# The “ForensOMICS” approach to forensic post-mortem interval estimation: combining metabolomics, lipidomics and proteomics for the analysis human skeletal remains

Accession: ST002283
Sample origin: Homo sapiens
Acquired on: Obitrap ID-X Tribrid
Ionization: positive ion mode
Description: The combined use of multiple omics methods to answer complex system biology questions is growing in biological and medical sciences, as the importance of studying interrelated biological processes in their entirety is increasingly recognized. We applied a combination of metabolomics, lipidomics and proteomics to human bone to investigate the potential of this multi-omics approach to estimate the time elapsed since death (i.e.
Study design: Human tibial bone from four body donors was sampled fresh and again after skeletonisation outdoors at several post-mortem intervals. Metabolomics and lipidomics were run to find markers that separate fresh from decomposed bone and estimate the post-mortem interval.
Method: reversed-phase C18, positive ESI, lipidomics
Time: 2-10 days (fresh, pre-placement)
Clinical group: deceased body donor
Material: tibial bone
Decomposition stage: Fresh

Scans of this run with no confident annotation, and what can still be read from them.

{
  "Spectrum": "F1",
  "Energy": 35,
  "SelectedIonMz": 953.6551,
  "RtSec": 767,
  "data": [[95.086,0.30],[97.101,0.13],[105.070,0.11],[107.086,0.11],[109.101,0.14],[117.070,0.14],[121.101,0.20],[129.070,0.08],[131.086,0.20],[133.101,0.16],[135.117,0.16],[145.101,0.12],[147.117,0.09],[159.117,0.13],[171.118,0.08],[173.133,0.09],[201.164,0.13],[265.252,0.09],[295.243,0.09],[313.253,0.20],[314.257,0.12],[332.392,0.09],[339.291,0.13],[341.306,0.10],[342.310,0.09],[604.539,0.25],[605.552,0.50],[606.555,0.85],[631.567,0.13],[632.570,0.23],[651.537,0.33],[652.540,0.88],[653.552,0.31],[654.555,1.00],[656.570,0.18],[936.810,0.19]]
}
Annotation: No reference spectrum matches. Formula: undetermined. Low-mass fragments fit 173.133 C13H17+, 159.117 C12H15+, 147.117 C11H15+, 145.101 C11H13+, 135.117 C10H15+, 131.086 C10H11+, 129.070 C10H9+, 121.101 C9H13+, 117.070 C9H9+, 109.101 C8H13+, 107.086 C8H11+, 105.070 C8H9+, 97.101 C7H13+, 95.086 C7H11+.

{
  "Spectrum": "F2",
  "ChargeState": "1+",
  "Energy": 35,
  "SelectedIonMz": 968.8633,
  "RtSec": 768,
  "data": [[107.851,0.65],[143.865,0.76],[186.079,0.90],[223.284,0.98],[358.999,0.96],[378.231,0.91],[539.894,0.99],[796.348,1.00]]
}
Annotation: Tentative composition C62H114NO6+. This scan alone may not settle the call. Much of the strong signal is not assigned to this ion.

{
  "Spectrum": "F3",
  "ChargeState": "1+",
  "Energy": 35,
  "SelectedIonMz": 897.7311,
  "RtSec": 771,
  "data": [[97.101,0.04],[100.019,0.04],[101.091,0.04],[107.085,0.06,"C8H11+"],[109.101,0.08,"C8H13+"],[115.872,0.04],[119.086,0.05,"C9H11+"],[149.132,0.08,"C11H17+"],[252.797,0.08],[285.791,0.06],[339.291,0.08],[501.172,0.07],[508.456,0.08],[599.504,0.81,"C39H67O4+"],[601.521,1.00,"C39H69O4+"],[635.275,0.08],[870.416,0.09],[881.765,0.08]]
}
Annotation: Tentative composition C55H102KO6+.

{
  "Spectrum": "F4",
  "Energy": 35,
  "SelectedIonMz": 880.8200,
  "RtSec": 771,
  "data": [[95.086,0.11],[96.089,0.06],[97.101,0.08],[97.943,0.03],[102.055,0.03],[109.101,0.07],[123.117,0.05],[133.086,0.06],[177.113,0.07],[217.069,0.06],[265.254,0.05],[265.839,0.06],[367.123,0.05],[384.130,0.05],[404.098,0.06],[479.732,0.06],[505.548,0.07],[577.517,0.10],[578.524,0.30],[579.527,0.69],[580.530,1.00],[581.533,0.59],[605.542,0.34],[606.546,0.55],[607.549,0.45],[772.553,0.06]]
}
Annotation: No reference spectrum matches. Formula: undetermined. Low-mass fragments fit 109.101 C8H13+, 97.101 C7H13+, 95.086 C7H11+.

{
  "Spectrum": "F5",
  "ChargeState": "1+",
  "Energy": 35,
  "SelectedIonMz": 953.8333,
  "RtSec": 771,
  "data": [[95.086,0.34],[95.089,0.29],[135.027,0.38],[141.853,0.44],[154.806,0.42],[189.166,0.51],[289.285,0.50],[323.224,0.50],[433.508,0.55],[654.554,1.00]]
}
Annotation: Tentative composition C61H110NO6+. What was isolated is the M+1 isotope of that ion.

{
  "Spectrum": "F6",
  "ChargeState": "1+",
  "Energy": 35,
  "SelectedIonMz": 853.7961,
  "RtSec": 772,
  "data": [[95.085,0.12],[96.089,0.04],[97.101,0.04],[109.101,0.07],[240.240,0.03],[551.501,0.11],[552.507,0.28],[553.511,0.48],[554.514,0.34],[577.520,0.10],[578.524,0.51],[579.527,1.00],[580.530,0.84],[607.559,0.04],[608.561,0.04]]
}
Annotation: Composition C52H105N2O6+; not identified further. This ion alone may not settle the call.

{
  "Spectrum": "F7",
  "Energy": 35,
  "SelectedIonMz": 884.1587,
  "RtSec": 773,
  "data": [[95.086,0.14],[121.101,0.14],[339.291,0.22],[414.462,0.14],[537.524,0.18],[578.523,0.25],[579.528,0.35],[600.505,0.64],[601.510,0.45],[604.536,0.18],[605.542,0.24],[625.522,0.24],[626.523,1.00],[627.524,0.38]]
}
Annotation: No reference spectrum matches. Formula: undetermined. Low-mass fragments fit 121.101 C9H13+, 95.086 C7H11+. The spectrum may be mixed.

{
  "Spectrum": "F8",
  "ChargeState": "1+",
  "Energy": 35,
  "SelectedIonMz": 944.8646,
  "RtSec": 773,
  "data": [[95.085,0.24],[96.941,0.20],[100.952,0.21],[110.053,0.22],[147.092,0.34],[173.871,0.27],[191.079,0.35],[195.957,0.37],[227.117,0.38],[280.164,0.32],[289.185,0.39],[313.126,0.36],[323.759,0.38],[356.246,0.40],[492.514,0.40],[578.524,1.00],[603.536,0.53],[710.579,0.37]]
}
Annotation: Tentative composition C60H114NO6+.

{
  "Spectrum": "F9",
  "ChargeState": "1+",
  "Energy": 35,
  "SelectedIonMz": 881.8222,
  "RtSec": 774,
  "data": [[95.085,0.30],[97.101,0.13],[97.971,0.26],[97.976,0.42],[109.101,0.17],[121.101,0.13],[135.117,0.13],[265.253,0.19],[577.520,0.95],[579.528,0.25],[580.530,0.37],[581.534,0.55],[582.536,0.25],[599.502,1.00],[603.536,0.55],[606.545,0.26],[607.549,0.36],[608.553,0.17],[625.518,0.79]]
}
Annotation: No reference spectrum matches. Formula: undetermined. Low-mass fragments fit 135.117 C10H15+, 121.101 C9H13+, 109.101 C8H13+, 97.101 C7H13+, 95.085 C7H11+. The spectrum may be mixed.

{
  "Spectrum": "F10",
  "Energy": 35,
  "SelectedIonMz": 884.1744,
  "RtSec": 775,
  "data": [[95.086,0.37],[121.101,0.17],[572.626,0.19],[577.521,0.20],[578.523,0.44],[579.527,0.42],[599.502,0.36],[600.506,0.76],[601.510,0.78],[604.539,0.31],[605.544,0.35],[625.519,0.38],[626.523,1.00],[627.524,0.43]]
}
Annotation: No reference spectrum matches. Formula: undetermined. Low-mass fragments fit 121.101 C9H13+, 95.086 C7H11+.

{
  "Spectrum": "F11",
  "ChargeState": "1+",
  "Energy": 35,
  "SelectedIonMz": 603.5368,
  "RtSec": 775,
  "data": [[79.054,0.03,"C6H7+"],[81.070,0.09,"C6H9+"],[83.086,0.07,"C6H11+"],[93.070,0.02,"C7H9+"],[95.059,0.02],[95.085,0.12,"C7H11+"],[97.101,0.03,"C7H13+"],[107.086,0.03,"C8H11+"],[109.101,0.04,"C8H13+"],[121.101,0.05,"C9H13+"],[135.117,0.05,"C10H15+"],[153.889,0.02],[179.820,0.02],[180.234,0.02],[187.813,0.02],[263.027,0.03],[265.253,0.05,"C18H33O+"],[313.383,0.03],[316.825,0.02],[371.133,0.02],[393.895,0.02],[467.845,0.03],[577.181,0.02],[603.536,1.00,"precursor"]]
}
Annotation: C39H71O4+; most likely C39H72O5 as [M+H-H2O]+. No structure assigned. Estimated probability 0.73.

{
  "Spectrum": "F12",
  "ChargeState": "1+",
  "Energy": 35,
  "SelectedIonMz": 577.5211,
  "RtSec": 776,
  "data": [[80.963,0.03],[81.070,0.11,"C6H9+"],[83.086,0.08,"C6H11+"],[85.101,0.04,"C6H13+"],[89.060,0.08],[95.086,0.15,"C7H11+"],[109.101,0.07,"C8H13+"],[121.101,0.06,"C9H13+"],[133.086,0.05],[169.936,0.03],[239.237,0.05,"C16H31O+"],[246.200,0.03],[265.253,0.04,"C18H33O+"],[345.781,0.03],[474.218,0.04],[577.520,1.00,"precursor"]]
}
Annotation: C37H69O4+; most likely C37H70O5 as [M+H-H2O]+. No structure assigned. Estimated probability 0.71.

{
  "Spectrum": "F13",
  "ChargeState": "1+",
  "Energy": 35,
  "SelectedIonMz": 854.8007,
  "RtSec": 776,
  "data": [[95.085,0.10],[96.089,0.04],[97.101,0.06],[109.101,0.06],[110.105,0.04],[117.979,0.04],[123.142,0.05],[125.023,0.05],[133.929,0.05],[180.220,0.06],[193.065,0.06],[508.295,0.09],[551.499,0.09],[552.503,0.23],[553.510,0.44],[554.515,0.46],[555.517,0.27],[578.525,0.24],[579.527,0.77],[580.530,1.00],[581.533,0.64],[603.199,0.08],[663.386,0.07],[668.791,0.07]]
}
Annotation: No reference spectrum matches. Formula: undetermined. Low-mass fragments fit 125.023 C6H5O3+, 109.101 C8H13+, 97.101 C7H13+, 95.085 C7H11+.

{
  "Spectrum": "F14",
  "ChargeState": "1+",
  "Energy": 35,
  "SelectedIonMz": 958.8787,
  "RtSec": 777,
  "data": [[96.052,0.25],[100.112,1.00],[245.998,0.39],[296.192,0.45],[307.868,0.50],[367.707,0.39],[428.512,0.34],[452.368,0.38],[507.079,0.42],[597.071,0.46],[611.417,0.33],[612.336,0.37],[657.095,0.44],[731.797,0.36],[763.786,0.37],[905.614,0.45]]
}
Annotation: Tentative composition C61H116NO6+. This scan alone may not settle the call. Much of the strong signal is not assigned to this ion.

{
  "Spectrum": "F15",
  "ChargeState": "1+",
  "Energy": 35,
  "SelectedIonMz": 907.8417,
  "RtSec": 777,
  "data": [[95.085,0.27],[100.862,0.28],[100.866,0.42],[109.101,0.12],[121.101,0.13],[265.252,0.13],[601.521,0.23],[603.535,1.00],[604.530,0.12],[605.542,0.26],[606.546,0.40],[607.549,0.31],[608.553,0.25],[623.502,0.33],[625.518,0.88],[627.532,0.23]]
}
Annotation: Tentative composition C56H111N2O6+. This ion alone may not settle the call. The spectrum may be mixed.

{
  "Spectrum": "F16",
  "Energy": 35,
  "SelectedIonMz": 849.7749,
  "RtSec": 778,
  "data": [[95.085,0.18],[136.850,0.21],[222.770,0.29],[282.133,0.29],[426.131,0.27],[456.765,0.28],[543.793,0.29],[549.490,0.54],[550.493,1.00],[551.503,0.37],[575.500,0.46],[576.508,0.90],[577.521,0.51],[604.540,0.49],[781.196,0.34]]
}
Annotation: Tentative composition C53H102NO6+. What was isolated is the M+1 isotope of that ion.
